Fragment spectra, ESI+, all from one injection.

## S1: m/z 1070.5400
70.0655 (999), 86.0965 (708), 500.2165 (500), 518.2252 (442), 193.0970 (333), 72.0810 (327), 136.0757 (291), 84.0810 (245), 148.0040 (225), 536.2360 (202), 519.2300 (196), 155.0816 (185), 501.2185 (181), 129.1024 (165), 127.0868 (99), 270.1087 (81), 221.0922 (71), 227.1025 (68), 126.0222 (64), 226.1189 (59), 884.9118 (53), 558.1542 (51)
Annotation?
Low-mass fragments fit 155.0816 C7H11N2O2+, 136.0757 C8H10NO+, 127.0868 C6H11N2O+, 86.0965 C5H12N+, 84.0810 C5H10N+, 72.0810 C4H10N+, 70.0655 C4H8N+. RT = 3.7 min

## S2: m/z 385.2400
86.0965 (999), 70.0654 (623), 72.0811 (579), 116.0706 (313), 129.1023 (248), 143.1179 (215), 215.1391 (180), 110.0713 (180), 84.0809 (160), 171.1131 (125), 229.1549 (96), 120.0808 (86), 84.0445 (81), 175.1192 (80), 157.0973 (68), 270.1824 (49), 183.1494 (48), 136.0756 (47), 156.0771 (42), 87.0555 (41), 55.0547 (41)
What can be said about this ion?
Low-mass fragments fit 171.1131 C8H15N2O2+, 157.0973 C7H13N2O2+, 143.1179 C7H15N2O+, 120.0808 C8H10N+, 116.0706 C5H10NO2+, 110.0713 C5H8N3+, 86.0965 C5H12N+, 84.0809 C5H10N+, 84.0445 C4H6NO+, 72.0811 C4H10N+, 70.0654 C4H8N+. RT = 2.7 min

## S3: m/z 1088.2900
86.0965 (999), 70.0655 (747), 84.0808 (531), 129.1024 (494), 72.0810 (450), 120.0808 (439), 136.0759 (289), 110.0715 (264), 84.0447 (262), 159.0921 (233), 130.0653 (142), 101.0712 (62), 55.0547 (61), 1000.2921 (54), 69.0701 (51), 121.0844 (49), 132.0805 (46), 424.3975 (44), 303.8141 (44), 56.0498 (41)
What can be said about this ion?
Low-mass fragments fit 159.0921 C10H11N2+, 136.0759 C8H10NO+, 130.0653 C9H8N+, 120.0808 C8H10N+, 110.0715 C5H8N3+, 101.0712 C4H9N2O+, 86.0965 C5H12N+, 84.0808 C5H10N+, 84.0447 C4H6NO+, 72.0810 C4H10N+, 70.0655 C4H8N+, 69.0701 C5H9+, 55.0547 C4H7+. RT = 4.6 min

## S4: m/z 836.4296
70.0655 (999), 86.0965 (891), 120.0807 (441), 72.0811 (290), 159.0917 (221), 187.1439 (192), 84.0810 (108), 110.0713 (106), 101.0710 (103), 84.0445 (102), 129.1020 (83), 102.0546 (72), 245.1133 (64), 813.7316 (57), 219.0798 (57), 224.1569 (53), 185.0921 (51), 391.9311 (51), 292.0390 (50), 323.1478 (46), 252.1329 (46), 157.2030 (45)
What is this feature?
Low-mass fragments fit 159.0917 C10H11N2+, 120.0807 C8H10N+, 110.0713 C5H8N3+, 102.0546 C4H8NO2+, 101.0710 C4H9N2O+, 86.0965 C5H12N+, 84.0810 C5H10N+, 84.0445 C4H6NO+, 72.0811 C4H10N+, 70.0655 C4H8N+. RT = 3.5 min

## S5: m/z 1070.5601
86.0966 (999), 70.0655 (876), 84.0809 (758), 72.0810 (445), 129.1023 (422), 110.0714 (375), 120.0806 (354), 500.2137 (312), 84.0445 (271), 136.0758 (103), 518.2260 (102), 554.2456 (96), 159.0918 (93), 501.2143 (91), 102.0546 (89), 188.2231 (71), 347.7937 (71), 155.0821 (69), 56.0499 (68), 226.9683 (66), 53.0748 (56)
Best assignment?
Low-mass fragments fit 159.0918 C10H11N2+, 155.0821 C7H11N2O2+, 136.0758 C8H10NO+, 120.0806 C8H10N+, 110.0714 C5H8N3+, 102.0546 C4H8NO2+, 86.0966 C5H12N+, 84.0809 C5H10N+, 84.0445 C4H6NO+, 72.0810 C4H10N+, 70.0655 C4H8N+, 56.0499 C3H6N+. RT = 4.4 min

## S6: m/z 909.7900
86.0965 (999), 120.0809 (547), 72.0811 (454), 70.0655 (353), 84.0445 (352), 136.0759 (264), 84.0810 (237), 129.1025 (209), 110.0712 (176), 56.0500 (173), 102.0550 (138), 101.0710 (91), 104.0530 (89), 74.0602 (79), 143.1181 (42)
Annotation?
Low-mass fragments fit 136.0759 C8H10NO+, 120.0809 C8H10N+, 110.0712 C5H8N3+, 102.0550 C4H8NO2+, 101.0710 C4H9N2O+, 86.0965 C5H12N+, 84.0810 C5H10N+, 84.0445 C4H6NO+, 74.0602 C3H8NO+, 72.0811 C4H10N+, 70.0655 C4H8N+, 56.0500 C3H6N+. RT = 5.2 min

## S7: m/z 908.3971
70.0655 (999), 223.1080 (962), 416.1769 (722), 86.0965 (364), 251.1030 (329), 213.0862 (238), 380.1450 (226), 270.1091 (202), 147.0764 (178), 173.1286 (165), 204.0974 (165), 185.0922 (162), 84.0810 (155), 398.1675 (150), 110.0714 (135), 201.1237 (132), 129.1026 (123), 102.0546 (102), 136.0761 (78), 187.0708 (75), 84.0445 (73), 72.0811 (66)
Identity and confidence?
Low-mass fragments fit 173.1286 C8H17N2O2+, 147.0764 C5H11N2O3+, 136.0761 C8H10NO+, 110.0714 C5H8N3+, 102.0546 C4H8NO2+, 86.0965 C5H12N+, 84.0810 C5H10N+, 84.0445 C4H6NO+, 72.0811 C4H10N+, 70.0655 C4H8N+. RT = 2.6 min

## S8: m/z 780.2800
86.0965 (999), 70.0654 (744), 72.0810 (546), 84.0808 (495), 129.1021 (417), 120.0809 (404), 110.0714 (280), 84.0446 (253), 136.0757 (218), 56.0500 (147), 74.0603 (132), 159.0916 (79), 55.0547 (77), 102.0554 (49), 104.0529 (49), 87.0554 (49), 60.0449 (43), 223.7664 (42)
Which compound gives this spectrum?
Low-mass fragments fit 159.0916 C10H11N2+, 136.0757 C8H10NO+, 120.0809 C8H10N+, 110.0714 C5H8N3+, 86.0965 C5H12N+, 84.0808 C5H10N+, 84.0446 C4H6NO+, 74.0603 C3H8NO+, 72.0810 C4H10N+, 70.0654 C4H8N+, 56.0500 C3H6N+, 55.0547 C4H7+. RT = 5.0 min

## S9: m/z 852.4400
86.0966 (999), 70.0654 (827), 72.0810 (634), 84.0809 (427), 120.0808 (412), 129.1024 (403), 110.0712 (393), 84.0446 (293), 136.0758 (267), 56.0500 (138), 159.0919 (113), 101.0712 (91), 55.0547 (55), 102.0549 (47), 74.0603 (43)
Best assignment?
Low-mass fragments fit 159.0919 C10H11N2+, 136.0758 C8H10NO+, 120.0808 C8H10N+, 110.0712 C5H8N3+, 101.0712 C4H9N2O+, 86.0966 C5H12N+, 84.0809 C5H10N+, 84.0446 C4H6NO+, 72.0810 C4H10N+, 70.0654 C4H8N+, 56.0500 C3H6N+, 55.0547 C4H7+. RT = 4.6 min

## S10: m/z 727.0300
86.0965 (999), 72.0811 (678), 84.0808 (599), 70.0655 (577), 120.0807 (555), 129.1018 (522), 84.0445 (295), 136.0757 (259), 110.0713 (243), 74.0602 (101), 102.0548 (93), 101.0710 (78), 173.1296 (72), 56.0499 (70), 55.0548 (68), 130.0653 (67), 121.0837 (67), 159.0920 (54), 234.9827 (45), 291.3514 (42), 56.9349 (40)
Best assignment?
Low-mass fragments fit 159.0920 C10H11N2+, 136.0757 C8H10NO+, 130.0653 C9H8N+, 120.0807 C8H10N+, 110.0713 C5H8N3+, 102.0548 C4H8NO2+, 101.0710 C4H9N2O+, 86.0965 C5H12N+, 84.0808 C5H10N+, 84.0445 C4H6NO+, 74.0602 C3H8NO+, 72.0811 C4H10N+, 70.0655 C4H8N+, 56.0499 C3H6N+, 55.0548 C4H7+. RT = 4.0 min

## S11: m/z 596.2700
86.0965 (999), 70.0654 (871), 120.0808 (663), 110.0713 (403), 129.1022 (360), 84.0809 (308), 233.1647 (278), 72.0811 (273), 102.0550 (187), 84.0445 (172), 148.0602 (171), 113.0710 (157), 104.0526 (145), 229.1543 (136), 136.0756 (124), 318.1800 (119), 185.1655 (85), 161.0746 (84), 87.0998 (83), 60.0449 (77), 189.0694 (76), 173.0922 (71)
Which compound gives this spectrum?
Low-mass fragments fit 173.0922 C7H13N2O3+, 136.0756 C8H10NO+, 120.0808 C8H10N+, 113.0710 C5H9N2O+, 110.0713 C5H8N3+, 102.0550 C4H8NO2+, 86.0965 C5H12N+, 84.0809 C5H10N+, 84.0445 C4H6NO+, 72.0811 C4H10N+, 70.0654 C4H8N+, 60.0449 C2H6NO+. RT = 2.9 min

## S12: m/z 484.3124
86.0965 (999, C5H12N+), 70.0654 (800, C4H8N+), 169.0972 (545, C8H13N2O2+), 141.1022 (358, C7H13N2O+), 282.1809 (229, C14H24N3O3+), 183.1493 (192, C10H19N2O+), 72.0811 (153, C4H10N+), 84.0809 (136, C5H10N+), 110.0712 (124, C5H8N3+), 258.1568 (120, C10H20N5O3+), 241.1299 (116, C10H17N4O3+), 129.1022 (104), 211.1440 (99, C11H19N2O2+), 173.0921 (91, C7H13N2O3+), 199.1805 (83, C11H23N2O+), 84.0445 (77, C4H6NO+), 456.3302 (64), 367.2705 (60, C19H35N4O3+), 395.2647 (58, C20H35N4O4+ loss of C3H7NO2), 120.0808 (56, C8H10N+), 203.1400 (51, C9H19N2O3+), 187.1076 (51, C8H15N2O3+)
Which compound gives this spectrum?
Ion C23H42N5O6+, likely [M+H]+ of C23H41N5O6; structure open. Likely class: Polypeptides. Confidence 0.89. RT = 2.5 min.
Possible structures for C23H41N5O6 [M+H]+ (probability): 0.12 CCC(C)C(NC(=O)C(C)NC(=O)C1CCCN1)C(=O)NC(C(=O)NC(C)C(=O)O)C(C)CC (in silico); 0.03 CC(C)CC(N)C(=O)N1CCCC1C(=O)NC(C)C(=O)NC(CC(C)C)C(=O)NC(C)C(=O)O (in silico); 0.85 not listed

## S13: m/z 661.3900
86.0965 (999, C5H12N+), 70.0654 (309, C4H8N+), 72.0811 (266, C4H10N+), 330.1847 (254, C23H24NO+), 217.1001 (175), 189.1051 (147), 120.0809 (134, C8H10N+), 201.1239 (92, C9H17N2O3+), 159.0919 (86, C10H11N2+), 84.0810 (78, C5H10N+), 233.1496 (77, C10H21N2O4+), 143.1180 (68, C7H15N2O+), 110.0716 (54, C5H8N3+)
Best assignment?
Tentative composition C31H54N6NaO8+. Another ion of the same compound would help confirm this. Confidence 0.63. RT = 3.7 min

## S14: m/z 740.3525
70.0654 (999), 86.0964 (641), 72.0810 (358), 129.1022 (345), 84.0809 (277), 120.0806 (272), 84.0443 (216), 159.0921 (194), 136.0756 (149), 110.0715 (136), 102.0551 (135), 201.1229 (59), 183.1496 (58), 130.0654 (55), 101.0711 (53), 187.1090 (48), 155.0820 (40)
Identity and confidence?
Low-mass fragments fit 159.0921 C10H11N2+, 136.0756 C8H10NO+, 130.0654 C9H8N+, 120.0806 C8H10N+, 110.0715 C5H8N3+, 102.0551 C4H8NO2+, 101.0711 C4H9N2O+, 86.0964 C5H12N+, 84.0809 C5H10N+, 84.0443 C4H6NO+, 72.0810 C4H10N+, 70.0654 C4H8N+. RT = 3.5 min

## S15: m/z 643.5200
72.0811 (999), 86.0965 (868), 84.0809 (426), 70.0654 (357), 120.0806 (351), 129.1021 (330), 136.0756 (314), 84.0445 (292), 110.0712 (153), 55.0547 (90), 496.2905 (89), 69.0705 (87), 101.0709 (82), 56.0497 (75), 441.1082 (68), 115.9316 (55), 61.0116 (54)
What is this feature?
Formula candidates: C43H67N2O2+ (82% of fragment height). Low-mass fragments fit 136.0756 C8H10NO+, 120.0806 C8H10N+, 110.0712 C5H8N3+, 101.0709 C4H9N2O+, 86.0965 C5H12N+, 84.0809 C5H10N+, 84.0445 C4H6NO+, 72.0811 C4H10N+, 70.0654 C4H8N+, 69.0705 C5H9+, 56.0497 C3H6N+, 55.0547 C4H7+. RT = 5.2 min

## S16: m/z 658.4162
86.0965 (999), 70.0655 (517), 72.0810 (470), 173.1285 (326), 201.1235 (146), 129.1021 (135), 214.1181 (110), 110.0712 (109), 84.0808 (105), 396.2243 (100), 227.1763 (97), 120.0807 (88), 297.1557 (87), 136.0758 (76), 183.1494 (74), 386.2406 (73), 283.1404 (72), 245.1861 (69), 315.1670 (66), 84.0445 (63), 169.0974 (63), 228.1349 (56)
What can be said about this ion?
Formula candidates: C35H56N5O7+ (100% of fragment height). Low-mass fragments fit 173.1285 C8H17N2O2+, 169.0974 C8H13N2O2+, 136.0758 C8H10NO+, 120.0807 C8H10N+, 110.0712 C5H8N3+, 86.0965 C5H12N+, 84.0808 C5H10N+, 84.0445 C4H6NO+, 72.0810 C4H10N+, 70.0655 C4H8N+. RT = 3.4 min

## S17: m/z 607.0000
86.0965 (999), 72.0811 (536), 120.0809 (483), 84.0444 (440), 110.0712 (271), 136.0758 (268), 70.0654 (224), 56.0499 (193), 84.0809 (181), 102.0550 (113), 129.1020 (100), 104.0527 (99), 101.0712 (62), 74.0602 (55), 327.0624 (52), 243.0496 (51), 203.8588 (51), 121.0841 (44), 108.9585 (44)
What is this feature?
Low-mass fragments fit 136.0758 C8H10NO+, 120.0809 C8H10N+, 110.0712 C5H8N3+, 102.0550 C4H8NO2+, 101.0712 C4H9N2O+, 86.0965 C5H12N+, 84.0809 C5H10N+, 84.0444 C4H6NO+, 74.0602 C3H8NO+, 72.0811 C4H10N+, 70.0654 C4H8N+, 56.0499 C3H6N+. RT = 5.3 min

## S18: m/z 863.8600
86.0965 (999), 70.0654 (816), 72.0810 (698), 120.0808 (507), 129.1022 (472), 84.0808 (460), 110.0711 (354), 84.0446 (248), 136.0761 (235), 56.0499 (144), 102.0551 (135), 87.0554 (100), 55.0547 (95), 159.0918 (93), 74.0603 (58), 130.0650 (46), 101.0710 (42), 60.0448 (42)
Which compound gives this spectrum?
Low-mass fragments fit 159.0918 C10H11N2+, 136.0761 C8H10NO+, 120.0808 C8H10N+, 110.0711 C5H8N3+, 102.0551 C4H8NO2+, 87.0554 C3H7N2O+, 86.0965 C5H12N+, 84.0808 C5H10N+, 84.0446 C4H6NO+, 74.0603 C3H8NO+, 72.0810 C4H10N+, 70.0654 C4H8N+, 56.0499 C3H6N+, 55.0547 C4H7+. RT = 4.8 min

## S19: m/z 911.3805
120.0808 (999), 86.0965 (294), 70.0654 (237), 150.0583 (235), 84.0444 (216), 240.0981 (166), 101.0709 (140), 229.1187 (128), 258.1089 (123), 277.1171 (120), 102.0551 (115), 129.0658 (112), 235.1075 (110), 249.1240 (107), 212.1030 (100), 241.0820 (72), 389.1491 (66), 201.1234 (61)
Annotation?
Low-mass fragments fit 129.0658 C5H9N2O2+, 120.0808 C8H10N+, 102.0551 C4H8NO2+, 101.0709 C4H9N2O+, 86.0965 C5H12N+, 84.0444 C4H6NO+, 70.0654 C4H8N+. RT = 3.1 min

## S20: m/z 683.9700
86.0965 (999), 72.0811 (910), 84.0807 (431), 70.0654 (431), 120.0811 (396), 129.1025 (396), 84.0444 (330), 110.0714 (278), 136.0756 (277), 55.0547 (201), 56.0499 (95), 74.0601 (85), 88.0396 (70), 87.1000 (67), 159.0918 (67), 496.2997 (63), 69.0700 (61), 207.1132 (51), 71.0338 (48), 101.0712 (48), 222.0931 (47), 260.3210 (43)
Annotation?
Low-mass fragments fit 159.0918 C10H11N2+, 136.0756 C8H10NO+, 120.0811 C8H10N+, 110.0714 C5H8N3+, 88.0396 C3H6NO2+, 86.0965 C5H12N+, 84.0807 C5H10N+, 84.0444 C4H6NO+, 74.0601 C3H8NO+, 72.0811 C4H10N+, 70.0654 C4H8N+, 69.0700 C5H9+, 56.0499 C3H6N+, 55.0547 C4H7+. RT = 5.0 min

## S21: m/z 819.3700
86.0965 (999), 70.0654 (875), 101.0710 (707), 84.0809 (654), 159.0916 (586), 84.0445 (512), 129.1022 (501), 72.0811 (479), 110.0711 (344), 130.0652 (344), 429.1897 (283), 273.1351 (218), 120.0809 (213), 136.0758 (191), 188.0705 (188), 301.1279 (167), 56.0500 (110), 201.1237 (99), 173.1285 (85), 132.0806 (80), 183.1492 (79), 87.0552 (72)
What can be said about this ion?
Low-mass fragments fit 173.1285 C8H17N2O2+, 159.0916 C10H11N2+, 136.0758 C8H10NO+, 132.0806 C9H10N+, 130.0652 C9H8N+, 120.0809 C8H10N+, 110.0711 C5H8N3+, 101.0710 C4H9N2O+, 87.0552 C3H7N2O+, 86.0965 C5H12N+, 84.0809 C5H10N+, 84.0445 C4H6NO+, 72.0811 C4H10N+, 70.0654 C4H8N+, 56.0500 C3H6N+. RT = 3.9 min

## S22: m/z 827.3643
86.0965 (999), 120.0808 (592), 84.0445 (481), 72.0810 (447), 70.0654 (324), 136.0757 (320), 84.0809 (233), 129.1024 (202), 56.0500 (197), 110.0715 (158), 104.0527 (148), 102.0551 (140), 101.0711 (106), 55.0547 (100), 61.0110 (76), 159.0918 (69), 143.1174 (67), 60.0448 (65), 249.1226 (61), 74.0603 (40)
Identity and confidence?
Low-mass fragments fit 159.0918 C10H11N2+, 136.0757 C8H10NO+, 120.0808 C8H10N+, 110.0715 C5H8N3+, 102.0551 C4H8NO2+, 101.0711 C4H9N2O+, 86.0965 C5H12N+, 84.0809 C5H10N+, 84.0445 C4H6NO+, 72.0810 C4H10N+, 70.0654 C4H8N+, 60.0448 C2H6NO+, 56.0500 C3H6N+, 55.0547 C4H7+. RT = 5.2 min

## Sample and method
Source: Mus musculus
Instrument: Q Exactive
Study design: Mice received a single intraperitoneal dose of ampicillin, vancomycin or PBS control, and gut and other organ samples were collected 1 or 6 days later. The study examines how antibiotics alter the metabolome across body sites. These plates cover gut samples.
Run details: method: reverse phase C18, positive ESI, Q Exactive; material: duodenum; extract: methanol-water (1:1)
Study: ABX 3D Mouse Plates 1-16
Repository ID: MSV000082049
